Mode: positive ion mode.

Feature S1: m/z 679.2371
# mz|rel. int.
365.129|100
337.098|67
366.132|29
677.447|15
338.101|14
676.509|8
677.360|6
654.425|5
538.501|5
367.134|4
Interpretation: Candidate ion formulas, none certain: C36H39O13+, score 0.17; C43H35O8+, score 0.11. Eluted at 569 s.

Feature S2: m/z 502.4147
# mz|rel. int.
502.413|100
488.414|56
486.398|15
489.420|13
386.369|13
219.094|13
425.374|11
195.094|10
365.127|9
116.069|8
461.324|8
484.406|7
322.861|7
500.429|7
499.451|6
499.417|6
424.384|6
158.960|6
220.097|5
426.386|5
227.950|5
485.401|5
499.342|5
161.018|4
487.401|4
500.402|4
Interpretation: Mass differences fit H2O to 484.406. By mass alone: 116.069 C5H10NO2+. Eluted at 574 s.

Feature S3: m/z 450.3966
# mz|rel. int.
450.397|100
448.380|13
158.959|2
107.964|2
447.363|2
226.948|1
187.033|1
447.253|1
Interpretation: Candidate ion formulas, none certain: C28H52NO3+, score 0.21. Eluted at 580 s.

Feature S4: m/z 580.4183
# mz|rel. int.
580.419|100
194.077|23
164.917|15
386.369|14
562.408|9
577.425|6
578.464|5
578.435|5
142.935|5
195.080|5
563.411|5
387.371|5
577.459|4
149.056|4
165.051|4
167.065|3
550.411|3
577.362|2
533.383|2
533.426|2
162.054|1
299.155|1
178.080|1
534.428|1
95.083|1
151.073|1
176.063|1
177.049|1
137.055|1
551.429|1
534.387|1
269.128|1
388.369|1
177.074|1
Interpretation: Mass differences fit H2O to 562.408, CH2O to 550.411. Eluted at 602 s.

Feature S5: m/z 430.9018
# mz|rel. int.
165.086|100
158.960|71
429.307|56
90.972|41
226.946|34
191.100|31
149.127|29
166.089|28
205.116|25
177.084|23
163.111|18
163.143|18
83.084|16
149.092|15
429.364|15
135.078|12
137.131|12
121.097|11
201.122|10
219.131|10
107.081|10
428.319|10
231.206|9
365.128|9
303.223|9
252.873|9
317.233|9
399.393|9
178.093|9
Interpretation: Reads as inorganic or metal-containing ion. This scan alone may not settle the call. Confidence 0.69. Eluted at 604 s.

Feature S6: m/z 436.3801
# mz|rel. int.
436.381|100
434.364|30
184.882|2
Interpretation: Candidate ion formulas, none certain: C27H50NO3+, score 0.55. Top candidate: [M+H]+ of C27H49NO3. Eluted at 613 s.

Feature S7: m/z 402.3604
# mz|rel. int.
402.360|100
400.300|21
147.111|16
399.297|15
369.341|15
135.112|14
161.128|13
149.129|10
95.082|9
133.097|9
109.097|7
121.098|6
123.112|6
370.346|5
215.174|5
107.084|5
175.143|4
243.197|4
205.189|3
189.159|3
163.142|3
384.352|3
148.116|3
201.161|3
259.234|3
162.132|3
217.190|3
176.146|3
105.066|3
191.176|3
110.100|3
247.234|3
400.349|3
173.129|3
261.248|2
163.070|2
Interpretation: Mass differences fit H2O to 384.352. By mass alone: 163.142 C7H19N2O2+, 147.111 C6H15N2O2+. Eluted at 619 s.

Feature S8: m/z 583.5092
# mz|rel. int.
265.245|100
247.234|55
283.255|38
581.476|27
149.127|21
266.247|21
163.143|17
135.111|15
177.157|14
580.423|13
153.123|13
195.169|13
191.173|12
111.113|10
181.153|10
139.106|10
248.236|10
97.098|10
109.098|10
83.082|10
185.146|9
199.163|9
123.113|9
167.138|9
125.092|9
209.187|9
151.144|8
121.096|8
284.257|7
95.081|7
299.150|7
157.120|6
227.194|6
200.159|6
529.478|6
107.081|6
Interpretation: By mass alone: 163.143 C7H19N2O2+, 149.127 C6H17N2O2+. Eluted at 634 s.

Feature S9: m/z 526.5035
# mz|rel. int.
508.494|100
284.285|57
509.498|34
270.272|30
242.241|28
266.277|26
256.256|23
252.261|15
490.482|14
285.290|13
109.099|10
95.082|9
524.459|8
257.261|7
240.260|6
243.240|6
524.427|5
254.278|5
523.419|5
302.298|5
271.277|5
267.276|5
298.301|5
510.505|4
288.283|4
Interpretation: Mass differences fit H2O to 508.494, 2 H2O to 490.482. Eluted at 645 s.

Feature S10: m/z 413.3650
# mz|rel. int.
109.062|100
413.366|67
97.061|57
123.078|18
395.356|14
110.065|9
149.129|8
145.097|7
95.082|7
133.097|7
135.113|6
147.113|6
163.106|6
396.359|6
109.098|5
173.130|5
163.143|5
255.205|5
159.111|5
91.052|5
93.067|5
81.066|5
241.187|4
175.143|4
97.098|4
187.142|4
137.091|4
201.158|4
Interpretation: Mass differences fit H2O to 395.356. By mass alone: 163.106 C6H15N2O3+. Eluted at 647 s.

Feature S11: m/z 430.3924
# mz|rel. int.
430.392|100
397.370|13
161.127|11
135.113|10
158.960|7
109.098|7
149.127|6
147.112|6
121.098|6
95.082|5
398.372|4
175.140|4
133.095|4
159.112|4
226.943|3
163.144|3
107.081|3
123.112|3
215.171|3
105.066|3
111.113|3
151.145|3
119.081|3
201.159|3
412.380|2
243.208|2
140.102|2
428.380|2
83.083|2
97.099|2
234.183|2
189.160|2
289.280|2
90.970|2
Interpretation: Mass differences fit H2O to 412.380. By mass alone: 97.099 C7H13+. Eluted at 647 s.

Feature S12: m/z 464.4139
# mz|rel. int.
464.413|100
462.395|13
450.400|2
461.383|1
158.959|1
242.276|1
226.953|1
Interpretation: Candidate ion formulas, none certain: C29H54NO3+, score 0.14. Eluted at 671 s.

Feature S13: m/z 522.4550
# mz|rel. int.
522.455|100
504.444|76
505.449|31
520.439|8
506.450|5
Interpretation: Mass differences fit H2O to 504.444. Candidate ion formulas, none certain: C32H60NO4+, score 0.89. Top candidate: [M+H]+ of C32H59NO4. Eluted at 673 s.

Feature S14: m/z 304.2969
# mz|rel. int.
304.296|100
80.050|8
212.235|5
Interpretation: Tentatively Cetylpyridinium, CCCCCCCCCCCCCCCC[n+]1ccccc1 or a related isomer (C21H38N, [M]+). This scan alone may not settle the call. Confidence 0.58. Eluted at 695 s.
Structure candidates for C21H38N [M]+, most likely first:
- 0.58 Cetylpyridinium, CCCCCCCCCCCCCCCC[n+]1ccccc1
- 0.05 Benzododecinium, CCCCCCCCCCCC[N+](C)(C)Cc1ccccc1
- 0.37 not listed
Peak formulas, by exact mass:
- m/z 80.050 C5H6N+
- m/z 212.235 C14H30N+ (loss of C7H8)

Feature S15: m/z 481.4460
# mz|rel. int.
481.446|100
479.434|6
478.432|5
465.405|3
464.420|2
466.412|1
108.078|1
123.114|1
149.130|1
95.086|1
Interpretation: Mass differences fit NH3 to 464.420. By mass alone: 95.086 C7H11+. Eluted at 699 s.

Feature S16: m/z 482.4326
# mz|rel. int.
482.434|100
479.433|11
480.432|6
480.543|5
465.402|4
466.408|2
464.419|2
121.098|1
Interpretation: Mass differences fit NH3 to 465.402, H2O to 464.419. Eluted at 701 s.

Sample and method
Organism or sample type: Homo sapiens
MS platform: impact
Method: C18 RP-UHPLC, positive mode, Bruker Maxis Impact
Material: Urine
Dataset: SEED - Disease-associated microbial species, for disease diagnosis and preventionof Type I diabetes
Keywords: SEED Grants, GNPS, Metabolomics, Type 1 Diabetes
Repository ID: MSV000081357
